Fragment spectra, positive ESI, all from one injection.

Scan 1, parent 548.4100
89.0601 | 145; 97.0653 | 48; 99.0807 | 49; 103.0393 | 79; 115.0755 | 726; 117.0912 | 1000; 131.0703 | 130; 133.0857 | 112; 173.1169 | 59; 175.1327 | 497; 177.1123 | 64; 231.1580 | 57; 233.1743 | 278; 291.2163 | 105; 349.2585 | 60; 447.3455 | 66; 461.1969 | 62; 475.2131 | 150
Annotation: By mass alone: 103.0393 C4H7O3+, 89.0601 C4H9O2+. Retention time: 7.9 min.

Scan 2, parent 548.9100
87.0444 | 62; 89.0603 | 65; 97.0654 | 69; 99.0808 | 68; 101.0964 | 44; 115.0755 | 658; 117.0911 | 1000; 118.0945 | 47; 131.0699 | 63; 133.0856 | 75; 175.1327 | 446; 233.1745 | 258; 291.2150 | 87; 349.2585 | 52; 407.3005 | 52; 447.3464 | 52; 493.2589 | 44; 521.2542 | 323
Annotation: By mass alone: 97.0654 C6H9O+, 89.0603 C4H9O2+, 87.0444 C4H7O2+. Retention time: 7.9 min.

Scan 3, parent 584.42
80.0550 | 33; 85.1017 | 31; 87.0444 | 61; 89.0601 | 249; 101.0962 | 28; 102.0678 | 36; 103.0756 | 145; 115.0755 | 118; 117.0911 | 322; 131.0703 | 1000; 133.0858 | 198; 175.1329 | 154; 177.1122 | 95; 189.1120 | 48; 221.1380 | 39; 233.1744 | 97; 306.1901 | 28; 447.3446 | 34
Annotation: By mass alone: 89.0601 C4H9O2+, 87.0444 C4H7O2+. Commonly read as 89.0601 (polyethylene glycol unit), though other structures fit. Retention time: 7.9 min.

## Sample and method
Sample origin: Homo sapiens
Instrument: Q Exactive
Method: Q Exactive
Material: feces
Study: AMG SeedGrant
Tags: fecal, American gut, uk gut
